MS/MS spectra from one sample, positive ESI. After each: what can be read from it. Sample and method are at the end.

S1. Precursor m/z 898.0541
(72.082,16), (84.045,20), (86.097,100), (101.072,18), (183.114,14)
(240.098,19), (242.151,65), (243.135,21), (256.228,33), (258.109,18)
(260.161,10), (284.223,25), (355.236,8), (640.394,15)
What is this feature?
Small ions: 101.072 C4H9N2O+, 86.097 C5H12N+, 84.045 C4H6NO+. Commonly read as 86.097 (leucine or isoleucine immonium), 84.045 (glutamate or glutamine fragment), though other structures fit. No formula scored well. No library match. It comes off at 16.8 min.

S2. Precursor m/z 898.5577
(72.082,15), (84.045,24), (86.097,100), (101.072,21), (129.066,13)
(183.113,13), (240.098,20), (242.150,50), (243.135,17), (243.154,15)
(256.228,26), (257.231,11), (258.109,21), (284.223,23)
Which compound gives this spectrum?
Small ions: 129.066 C5H9N2O2+, 101.072 C4H9N2O+, 86.097 C5H12N+, 84.045 C4H6NO+. Commonly read as 86.097 (leucine or isoleucine immonium), 84.045 (glutamate or glutamine fragment), though other structures fit. No formula scored well. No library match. It comes off at 16.8 min.

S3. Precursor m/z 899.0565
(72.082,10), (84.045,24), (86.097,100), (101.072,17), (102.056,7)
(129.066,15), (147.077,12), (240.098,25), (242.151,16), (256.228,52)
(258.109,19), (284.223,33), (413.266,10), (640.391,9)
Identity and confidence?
Small ions: 147.077 C5H11N2O3+, 129.066 C5H9N2O2+, 102.056 C4H8NO2+, 101.072 C4H9N2O+, 86.097 C5H12N+, 84.045 C4H6NO+. Commonly read as 86.097 (leucine or isoleucine immonium), 84.045 (glutamate or glutamine fragment), though other structures fit. No formula scored well. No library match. It comes off at 16.8 min.

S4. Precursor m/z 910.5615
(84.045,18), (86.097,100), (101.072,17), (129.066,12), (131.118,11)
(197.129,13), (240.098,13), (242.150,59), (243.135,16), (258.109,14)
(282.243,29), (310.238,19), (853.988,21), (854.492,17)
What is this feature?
Small ions: 131.118 C6H15N2O+, 129.066 C5H9N2O2+, 101.072 C4H9N2O+, 86.097 C5H12N+, 84.045 C4H6NO+. Commonly read as 86.097 (leucine or isoleucine immonium), 84.045 (glutamate or glutamine fragment), though other structures fit. No formula scored well. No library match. It comes off at 16.8 min.

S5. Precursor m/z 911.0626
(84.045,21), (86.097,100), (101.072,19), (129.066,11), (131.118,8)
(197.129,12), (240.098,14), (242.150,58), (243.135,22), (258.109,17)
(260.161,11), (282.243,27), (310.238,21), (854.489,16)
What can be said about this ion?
Small ions: 131.118 C6H15N2O+, 129.066 C5H9N2O2+, 101.072 C4H9N2O+, 86.097 C5H12N+, 84.045 C4H6NO+. Commonly read as 86.097 (leucine or isoleucine immonium), 84.045 (glutamate or glutamine fragment), though other structures fit. No formula scored well. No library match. It comes off at 16.8 min.

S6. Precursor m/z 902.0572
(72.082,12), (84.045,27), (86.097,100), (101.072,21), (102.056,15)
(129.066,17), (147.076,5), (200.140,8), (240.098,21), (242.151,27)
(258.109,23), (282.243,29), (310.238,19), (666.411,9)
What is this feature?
Small ions: 129.066 C5H9N2O2+, 102.056 C4H8NO2+, 101.072 C4H9N2O+, 86.097 C5H12N+, 84.045 C4H6NO+. Commonly read as 86.097 (leucine or isoleucine immonium), 84.045 (glutamate or glutamine fragment), though other structures fit. No formula scored well. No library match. It comes off at 16.9 min.

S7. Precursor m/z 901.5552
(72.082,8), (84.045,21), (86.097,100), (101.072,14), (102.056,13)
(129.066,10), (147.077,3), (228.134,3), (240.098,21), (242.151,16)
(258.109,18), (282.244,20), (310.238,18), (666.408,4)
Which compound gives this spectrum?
Small ions: 129.066 C5H9N2O2+, 102.056 C4H8NO2+, 101.072 C4H9N2O+, 86.097 C5H12N+, 84.045 C4H6NO+. Commonly read as 86.097 (leucine or isoleucine immonium), 84.045 (glutamate or glutamine fragment), though other structures fit. No formula scored well. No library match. It comes off at 16.9 min.

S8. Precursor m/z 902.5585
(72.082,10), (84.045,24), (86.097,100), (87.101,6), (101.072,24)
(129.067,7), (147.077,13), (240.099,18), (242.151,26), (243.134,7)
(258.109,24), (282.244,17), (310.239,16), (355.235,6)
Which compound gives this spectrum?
Small ions: 147.077 C5H11N2O3+, 129.067 C5H9N2O2+, 101.072 C4H9N2O+, 86.097 C5H12N+, 84.045 C4H6NO+. Commonly read as 86.097 (leucine or isoleucine immonium), 84.045 (glutamate or glutamine fragment), though other structures fit. No formula scored well. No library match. It comes off at 16.9 min.

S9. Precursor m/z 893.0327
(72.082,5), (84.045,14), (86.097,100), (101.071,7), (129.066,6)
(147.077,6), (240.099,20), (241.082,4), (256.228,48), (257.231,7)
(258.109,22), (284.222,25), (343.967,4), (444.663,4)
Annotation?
Small ions: 147.077 C5H11N2O3+, 129.066 C5H9N2O2+, 101.071 C4H9N2O+, 86.097 C5H12N+, 84.045 C4H6NO+. Commonly read as 86.097 (leucine or isoleucine immonium), though other structures fit. No formula scored well. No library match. It comes off at 16.9 min.

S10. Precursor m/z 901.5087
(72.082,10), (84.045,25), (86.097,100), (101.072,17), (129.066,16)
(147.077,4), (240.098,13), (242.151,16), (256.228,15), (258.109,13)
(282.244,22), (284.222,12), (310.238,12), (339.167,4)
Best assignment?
Small ions: 129.066 C5H9N2O2+, 101.072 C4H9N2O+, 86.097 C5H12N+, 84.045 C4H6NO+. Commonly read as 86.097 (leucine or isoleucine immonium), 84.045 (glutamate or glutamine fragment), though other structures fit. No formula scored well. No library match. It comes off at 16.9 min.

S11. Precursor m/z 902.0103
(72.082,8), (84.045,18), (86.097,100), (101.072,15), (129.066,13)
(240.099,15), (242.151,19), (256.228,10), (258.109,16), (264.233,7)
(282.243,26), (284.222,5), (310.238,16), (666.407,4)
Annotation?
Small ions: 129.066 C5H9N2O2+, 101.072 C4H9N2O+, 86.097 C5H12N+, 84.045 C4H6NO+, 72.082 C4H10N+. Commonly read as 86.097 (leucine or isoleucine immonium), 84.045 (glutamate or glutamine fragment), though other structures fit. No formula scored well. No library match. It comes off at 16.9 min.

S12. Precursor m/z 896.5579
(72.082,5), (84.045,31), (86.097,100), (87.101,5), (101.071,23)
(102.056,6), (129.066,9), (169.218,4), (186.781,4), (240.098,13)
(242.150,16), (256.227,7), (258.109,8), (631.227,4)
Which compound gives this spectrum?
Small ions: 129.066 C5H9N2O2+, 102.056 C4H8NO2+, 101.071 C4H9N2O+, 86.097 C5H12N+, 84.045 C4H6NO+. Commonly read as 86.097 (leucine or isoleucine immonium), 84.045 (glutamate or glutamine fragment), though other structures fit. No formula scored well. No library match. It comes off at 17.0 min.

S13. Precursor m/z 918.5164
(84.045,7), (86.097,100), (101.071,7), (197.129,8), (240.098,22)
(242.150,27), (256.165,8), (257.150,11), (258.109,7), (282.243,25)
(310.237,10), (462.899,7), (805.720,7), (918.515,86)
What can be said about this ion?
Small ions: 101.071 C4H9N2O+, 86.097 C5H12N+, 84.045 C4H6NO+. Commonly read as 86.097 (leucine or isoleucine immonium), though other structures fit. No formula scored well. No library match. It comes off at 17.1 min.

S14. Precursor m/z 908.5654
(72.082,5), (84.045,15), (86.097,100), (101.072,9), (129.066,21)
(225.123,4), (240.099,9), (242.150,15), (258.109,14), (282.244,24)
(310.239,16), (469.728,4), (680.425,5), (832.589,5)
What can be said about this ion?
Small ions: 129.066 C5H9N2O2+, 101.072 C4H9N2O+, 86.097 C5H12N+, 84.045 C4H6NO+. Commonly read as 86.097 (leucine or isoleucine immonium), 84.045 (glutamate or glutamine fragment), though other structures fit. No formula scored well. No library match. It comes off at 17.2 min.

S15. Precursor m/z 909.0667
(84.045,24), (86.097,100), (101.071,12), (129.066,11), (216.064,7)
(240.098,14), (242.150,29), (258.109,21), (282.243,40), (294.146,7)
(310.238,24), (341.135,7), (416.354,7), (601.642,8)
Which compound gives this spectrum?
Small ions: 129.066 C5H9N2O2+, 101.071 C4H9N2O+, 86.097 C5H12N+, 84.045 C4H6NO+. Commonly read as 86.097 (leucine or isoleucine immonium), 84.045 (glutamate or glutamine fragment), though other structures fit. No formula scored well. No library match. It comes off at 17.2 min.

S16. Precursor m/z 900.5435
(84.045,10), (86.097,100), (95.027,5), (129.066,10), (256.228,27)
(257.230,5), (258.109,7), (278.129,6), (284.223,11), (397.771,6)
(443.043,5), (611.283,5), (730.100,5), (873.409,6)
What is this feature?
Small ions: 129.066 C5H9N2O2+, 86.097 C5H12N+, 84.045 C4H6NO+. Commonly read as 86.097 (leucine or isoleucine immonium), though other structures fit. No formula scored well. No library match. It comes off at 17.4 min.

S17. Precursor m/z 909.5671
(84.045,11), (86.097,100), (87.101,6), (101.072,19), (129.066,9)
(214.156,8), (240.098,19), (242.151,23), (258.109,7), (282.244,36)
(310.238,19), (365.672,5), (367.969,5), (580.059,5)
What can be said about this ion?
Small ions: 129.066 C5H9N2O2+, 101.072 C4H9N2O+, 86.097 C5H12N+, 84.045 C4H6NO+. Commonly read as 86.097 (leucine or isoleucine immonium), though other structures fit. No formula scored well. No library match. It comes off at 17.6 min.

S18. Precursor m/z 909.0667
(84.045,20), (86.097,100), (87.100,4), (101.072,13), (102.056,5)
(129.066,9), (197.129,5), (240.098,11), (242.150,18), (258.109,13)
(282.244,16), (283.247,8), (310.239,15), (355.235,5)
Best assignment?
Small ions: 129.066 C5H9N2O2+, 102.056 C4H8NO2+, 101.072 C4H9N2O+, 86.097 C5H12N+, 84.045 C4H6NO+. Commonly read as 86.097 (leucine or isoleucine immonium), 84.045 (glutamate or glutamine fragment), though other structures fit. No formula scored well. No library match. It comes off at 17.6 min.

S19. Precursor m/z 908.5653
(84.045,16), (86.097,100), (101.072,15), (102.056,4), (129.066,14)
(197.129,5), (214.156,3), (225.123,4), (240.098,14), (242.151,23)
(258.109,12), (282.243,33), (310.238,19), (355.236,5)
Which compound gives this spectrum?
Small ions: 129.066 C5H9N2O2+, 101.072 C4H9N2O+, 86.097 C5H12N+, 84.045 C4H6NO+. Commonly read as 86.097 (leucine or isoleucine immonium), 84.045 (glutamate or glutamine fragment), though other structures fit. No formula scored well. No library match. It comes off at 17.6 min.

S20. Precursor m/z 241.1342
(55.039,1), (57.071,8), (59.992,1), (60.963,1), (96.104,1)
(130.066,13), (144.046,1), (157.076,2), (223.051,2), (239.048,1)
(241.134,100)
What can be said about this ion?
Ion formula probably C15H17N2O+. Confidence 0.66. It comes off at 20.4 min.
Assigned peaks: 241.134: C15H17N2O+ (precursor); 157.076: C10H9N2+ loss of C5H8O; 144.046: C9H6NO+ loss of C6H11N; 130.066: C9H8N+; 57.071: C4H9+
Candidates for C15H16N2O [M+H]+, with the chance of each: 1-(3-methylbutanoyl)-2H-quinoline-2-carbonitrile, CC(C)CC(=O)N1c2ccccc2C=CC1C#N 0.06; Labradorin 1, CC(C)Cc1ncc(-c2c[nH]c3ccccc23)o1 0.06; 2-[(2S)-butan-2-yl]-5-(1H-indol-3-yl)-1,3-oxazole, CCC(C)c1ncc(-c2c[nH]c3ccccc23)o1 0.03; not listed 0.85

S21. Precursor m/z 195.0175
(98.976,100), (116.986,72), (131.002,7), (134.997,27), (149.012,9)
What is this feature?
Likely calcium adduct ion: CaC4H11O6+. Confidence 0.76. It comes off at 20.7 min.

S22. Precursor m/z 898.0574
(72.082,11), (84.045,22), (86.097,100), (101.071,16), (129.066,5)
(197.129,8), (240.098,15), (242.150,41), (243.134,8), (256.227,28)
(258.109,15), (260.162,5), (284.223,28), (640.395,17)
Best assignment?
Small ions: 129.066 C5H9N2O2+, 101.071 C4H9N2O+, 86.097 C5H12N+, 84.045 C4H6NO+. Commonly read as 86.097 (leucine or isoleucine immonium), 84.045 (glutamate or glutamine fragment), though other structures fit. No formula scored well. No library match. It comes off at 20.8 min.

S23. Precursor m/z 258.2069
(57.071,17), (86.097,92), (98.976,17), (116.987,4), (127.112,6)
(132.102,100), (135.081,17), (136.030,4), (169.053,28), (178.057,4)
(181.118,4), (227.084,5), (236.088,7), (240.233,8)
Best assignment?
Tentatively Leu-C8:0, CCCCCCCC(=O)NC(CC(C)C)C(=O)O or a related isomer (C14H27NO3, [M+H]+). Class: Carboxylic acids and derivatives. Confidence 0.57. It comes off at 20.8 min.
Assigned peaks: 135.081: C9H11O+; 132.102: C6H14NO2+; 127.112: C8H15O+; 86.097: C5H12N+; 57.071: C4H9+
Candidates for C14H27NO3 [M+H]+, with the chance of each: Leu-C8:0, CCCCCCCC(=O)NC(CC(C)C)C(=O)O 0.57; not listed 0.43

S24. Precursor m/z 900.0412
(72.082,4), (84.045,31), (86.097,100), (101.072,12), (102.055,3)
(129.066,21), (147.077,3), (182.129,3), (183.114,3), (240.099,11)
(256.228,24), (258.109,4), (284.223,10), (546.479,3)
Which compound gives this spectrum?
Small ions: 129.066 C5H9N2O2+, 101.072 C4H9N2O+, 86.097 C5H12N+, 84.045 C4H6NO+. Commonly read as 86.097 (leucine or isoleucine immonium), 84.045 (glutamate or glutamine fragment), though other structures fit. No formula scored well. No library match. It comes off at 20.8 min.

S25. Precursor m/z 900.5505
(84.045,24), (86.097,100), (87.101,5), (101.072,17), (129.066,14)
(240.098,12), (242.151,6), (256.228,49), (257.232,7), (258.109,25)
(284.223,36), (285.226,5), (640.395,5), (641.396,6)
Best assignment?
Small ions: 129.066 C5H9N2O2+, 101.072 C4H9N2O+, 86.097 C5H12N+, 84.045 C4H6NO+. Commonly read as 86.097 (leucine or isoleucine immonium), 84.045 (glutamate or glutamine fragment), though other structures fit. No formula scored well. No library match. It comes off at 20.8 min.

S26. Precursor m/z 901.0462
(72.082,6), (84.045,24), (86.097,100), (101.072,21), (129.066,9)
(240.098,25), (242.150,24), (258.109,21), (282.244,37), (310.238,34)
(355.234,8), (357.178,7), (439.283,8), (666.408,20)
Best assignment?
Small ions: 129.066 C5H9N2O2+, 101.072 C4H9N2O+, 86.097 C5H12N+, 84.045 C4H6NO+. Commonly read as 86.097 (leucine or isoleucine immonium), 84.045 (glutamate or glutamine fragment), though other structures fit. No formula scored well. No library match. It comes off at 20.9 min.

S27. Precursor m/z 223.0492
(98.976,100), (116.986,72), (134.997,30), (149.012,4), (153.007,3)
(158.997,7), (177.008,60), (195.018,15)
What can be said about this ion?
Likely calcium adduct ion: CaC6H15O6+. Confidence 0.97. It comes off at 20.9 min.

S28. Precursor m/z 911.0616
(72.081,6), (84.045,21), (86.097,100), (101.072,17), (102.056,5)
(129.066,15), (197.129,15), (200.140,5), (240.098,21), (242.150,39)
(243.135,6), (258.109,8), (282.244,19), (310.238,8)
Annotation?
Small ions: 129.066 C5H9N2O2+, 102.056 C4H8NO2+, 101.072 C4H9N2O+, 86.097 C5H12N+, 84.045 C4H6NO+, 72.081 C4H10N+. Commonly read as 86.097 (leucine or isoleucine immonium), 84.045 (glutamate or glutamine fragment), though other structures fit. No formula scored well. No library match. It comes off at 21.0 min.

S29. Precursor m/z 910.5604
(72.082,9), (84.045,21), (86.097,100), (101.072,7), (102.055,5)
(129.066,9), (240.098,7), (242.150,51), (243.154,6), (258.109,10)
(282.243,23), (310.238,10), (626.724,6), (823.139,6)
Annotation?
Small ions: 129.066 C5H9N2O2+, 102.055 C4H8NO2+, 101.072 C4H9N2O+, 86.097 C5H12N+, 84.045 C4H6NO+. Commonly read as 86.097 (leucine or isoleucine immonium), 84.045 (glutamate or glutamine fragment), though other structures fit. No formula scored well. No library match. It comes off at 21.0 min.

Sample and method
Source: Pseudomonas plecoglossicida
Acquired on: Q Exactive
Preparation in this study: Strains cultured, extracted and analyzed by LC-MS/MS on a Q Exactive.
Strain: YNA158
Project: Tiny Earth JGI strains Batch 1
Tags: Tiny Earth, JGI, Antibiotic Discovery
Repository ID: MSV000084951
